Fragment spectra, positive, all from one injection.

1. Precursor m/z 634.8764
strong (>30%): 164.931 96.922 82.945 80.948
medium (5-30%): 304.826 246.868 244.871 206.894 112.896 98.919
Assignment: Reads as inorganic or metal-containing ion. (p = 0.65). Observed at 0.2 min.

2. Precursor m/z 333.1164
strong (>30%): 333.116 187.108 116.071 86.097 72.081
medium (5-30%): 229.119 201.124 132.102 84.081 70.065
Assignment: Low-mass fragments fit 132.102 C6H14NO2+, 116.071 C5H10NO2+, 86.097 C5H12N+, 84.081 C5H10N+, 72.081 C4H10N+, 70.065 C4H8N+. Possible markers: 86.097 (leucine or isoleucine immonium), 84.081 (lysine or pipecolate immonium), 70.065 (proline immonium). Observed at 0.4 min.

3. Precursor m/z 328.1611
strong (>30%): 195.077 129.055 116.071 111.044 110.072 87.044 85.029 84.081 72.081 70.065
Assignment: Candidate ion formulas, none certain: C12H26NO9+, score 0.50. If C12H26NO9+: main product ions: 129.055 C6H9O3+, 111.044 C6H7O2+, 87.044 C4H7O2+. Observed at 0.4 min.

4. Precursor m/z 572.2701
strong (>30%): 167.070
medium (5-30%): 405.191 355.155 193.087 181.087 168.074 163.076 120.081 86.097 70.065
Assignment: Tentatively Ssioriside, COc1cc(CC(CO)C(COC2OCC(O)C(O)C2O)Cc2cc(OC)c(O)c(OC)c2)cc(OC)c1O or a related isomer (C27H38O12, [M+NH4]+). Likely class: Lignan glycosides. (p = 0.52). Observed at 2.9 min.
Candidates for C27H38O12 [M+NH4]+, with the chance of each: 30% Ssioriside, COc1cc(CC(CO)C(COC2OCC(O)C(O)C2O)Cc2cc(OC)c(O)c(OC)c2)cc(OC)c1O; 70% none of these

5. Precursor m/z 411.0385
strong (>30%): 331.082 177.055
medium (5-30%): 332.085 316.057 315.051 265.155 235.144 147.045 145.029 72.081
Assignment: Mass differences fit SO3 to 331.082. Low-mass fragments fit 72.081 C4H10N+. Observed at 3.3 min.

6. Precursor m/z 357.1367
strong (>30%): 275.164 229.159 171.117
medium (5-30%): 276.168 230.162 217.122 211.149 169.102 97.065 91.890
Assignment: Best ion formula, uncertain: C17H25O6S+. Another ion of the same compound would help confirm this. (p = 0.89). Observed at 3.3 min.

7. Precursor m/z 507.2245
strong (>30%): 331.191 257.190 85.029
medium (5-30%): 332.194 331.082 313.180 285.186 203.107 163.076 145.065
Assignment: Mass differences fit C6H8O6 to 331.191. Best ion formula, uncertain: C26H35O10+. (p = 0.59). Observed at 3.3 min.

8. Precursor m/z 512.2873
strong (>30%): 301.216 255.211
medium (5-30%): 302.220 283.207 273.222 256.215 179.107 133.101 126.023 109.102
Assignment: Low-mass fragments fit 133.101 C10H13+, 109.102 C8H13+. Observed at 3.5 min.

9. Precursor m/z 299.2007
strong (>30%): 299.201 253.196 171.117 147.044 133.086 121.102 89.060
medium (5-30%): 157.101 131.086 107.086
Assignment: Mass differences fit CH2O2 to 253.196. Fragments: 253.196 C19H25+, 171.117 C13H15+, 147.044 C9H7O2+, 131.086 C10H11+, 121.102 C9H13+, 107.086 C8H11+. Likely formula C20H26O2 ([M+H]+, ion C20H27O2+). (p = 0.84). Observed at 3.5 min.
Candidates for C20H26O2 [M+H]+, with the chance of each: 15% C=C(C)c1ccc2c(c1)CCC1C(C)(C(=O)O)CCCC21C; 10% C=CCc1ccc2c(c1)CCC1C(C)(C(=O)O)CCCC21C; 75% none of these

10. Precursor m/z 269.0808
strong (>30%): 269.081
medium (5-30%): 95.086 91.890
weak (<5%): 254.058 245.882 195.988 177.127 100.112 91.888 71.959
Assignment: The ion is C16H13O4+. This scan alone may not settle the call. Observed at 3.6 min.

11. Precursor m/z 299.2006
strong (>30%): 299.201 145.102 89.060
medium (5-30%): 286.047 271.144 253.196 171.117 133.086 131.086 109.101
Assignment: Mass differences fit CH2O2 to 253.196. Fragments: 253.196 C19H25+, 145.102 C11H13+, 131.086 C10H11+. Best ion formula, uncertain: C20H27O2+. (p = 0.76). Observed at 3.8 min.
Candidates, with the chance of each: 17% CC(C)(O)c1ccc2c(c1)CCC1C(C)(C(=O)O)CCCC21C as [M+H-H2O]+; 12% C=C(C)c1ccc2c(c1)CCC1C(C)(C(=O)O)CCCC21C as [M+H]+; 7% C=CCc1ccc2c(c1)CCC1C(C)(C(=O)O)CCCC21C as [M+H]+; 64% none of these

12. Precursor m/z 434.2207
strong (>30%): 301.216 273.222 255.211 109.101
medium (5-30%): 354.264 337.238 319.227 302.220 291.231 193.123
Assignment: Mass differences fit SO3 to 354.264. Best ion formula, uncertain: C20H36NO7S+. (p = 0.78). Observed at 3.9 min.

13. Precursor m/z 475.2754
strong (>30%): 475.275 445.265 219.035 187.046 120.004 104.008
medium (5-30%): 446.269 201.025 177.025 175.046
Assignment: Mass differences fit CH2O to 445.265. Observed at 5.4 min.

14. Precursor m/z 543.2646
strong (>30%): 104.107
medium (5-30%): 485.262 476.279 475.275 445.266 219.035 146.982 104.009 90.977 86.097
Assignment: Low-mass fragments fit 104.107 C5H14NO+, 86.097 C5H12N+. Possible markers: 104.107 (choline). Observed at 5.4 min.

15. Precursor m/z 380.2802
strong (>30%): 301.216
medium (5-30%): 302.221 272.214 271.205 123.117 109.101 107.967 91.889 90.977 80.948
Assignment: Best ion formula, uncertain: C22H38NO4+. (p = 0.84). Observed at 5.4 min.

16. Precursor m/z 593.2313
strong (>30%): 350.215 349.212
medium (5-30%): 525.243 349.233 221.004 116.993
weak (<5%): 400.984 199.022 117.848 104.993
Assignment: Candidate ion formulas, none certain: C23H37N4O14+, score 0.28. Observed at 5.5 min.

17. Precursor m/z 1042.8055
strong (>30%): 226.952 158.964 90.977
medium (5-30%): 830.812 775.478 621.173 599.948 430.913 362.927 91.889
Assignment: Reads as salt cluster ion (C15H11O26F6Na14+). (p = 0.90). Observed at 8.2 min.

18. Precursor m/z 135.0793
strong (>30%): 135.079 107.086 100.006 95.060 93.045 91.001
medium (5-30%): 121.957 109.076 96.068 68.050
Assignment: Low-mass fragments fit 107.086 C8H11+, 95.060 C5H7N2+, 93.045 C5H5N2+, 68.050 C4H6N+. Observed at 8.3 min.

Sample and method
Organism or sample type: Mus musculus
Mass spectrometer: Q Exactive
Run details: treatment: mono-colonized with Bacteroides cellulosilyticus; material: feces
Dataset: Mono-Colonized GF Reporter Mice
Accession: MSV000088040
